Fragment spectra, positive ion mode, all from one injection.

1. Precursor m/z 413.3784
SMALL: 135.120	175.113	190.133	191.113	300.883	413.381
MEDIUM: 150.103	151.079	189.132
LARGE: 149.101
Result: Best ion formula, uncertain: C29H49O+. This scan alone may not settle the call. Much of the strong signal is not assigned to this ion. RT = 8.0 min

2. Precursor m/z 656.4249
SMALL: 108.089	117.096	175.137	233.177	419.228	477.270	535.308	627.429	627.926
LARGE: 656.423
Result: No formula scored well. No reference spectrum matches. RT = 7.9 min

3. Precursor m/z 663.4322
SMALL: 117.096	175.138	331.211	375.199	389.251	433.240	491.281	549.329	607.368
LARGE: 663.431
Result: Precursor loses C4H8 to 607.368. No formula scored well. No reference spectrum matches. RT = 8.2 min

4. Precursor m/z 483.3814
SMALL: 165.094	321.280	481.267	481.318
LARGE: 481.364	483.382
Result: Best ion formula, uncertain: C30H52NaO3+. RT = 8.2 min

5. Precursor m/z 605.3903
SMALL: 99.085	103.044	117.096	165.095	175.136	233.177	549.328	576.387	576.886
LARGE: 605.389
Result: Precursor loses C4H8 to 549.328. No formula scored well. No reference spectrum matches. RT = 7.7 min

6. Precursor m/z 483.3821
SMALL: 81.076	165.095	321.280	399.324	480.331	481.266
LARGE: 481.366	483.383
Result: Best ion formula, uncertain: C30H52NaO3+. This scan alone may not settle the call. RT = 8.1 min

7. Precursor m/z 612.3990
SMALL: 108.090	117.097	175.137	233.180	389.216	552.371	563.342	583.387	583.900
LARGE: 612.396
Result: No formula scored well. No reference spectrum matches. RT = 8.0 min

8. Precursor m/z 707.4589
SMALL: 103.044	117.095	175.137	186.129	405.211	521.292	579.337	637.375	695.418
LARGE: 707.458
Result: Best ion formula, uncertain: C34H68NaO13+. This scan alone may not settle the call. RT = 8.1 min

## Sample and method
Sample origin: Mus musculus
Mass spectrometer: impact
Method: LC-MS C18 positive ESI, maXis Impact
Infection phase: post
Health: Chagas disease (infected)
Latitude and longitude as deposited: 32.84 N, 117.26 W
Treatment: Trypanosoma cruzi infection (CL+Luc)
Material: feces
Time: day 64 post-infection
Extract: 50% methanol
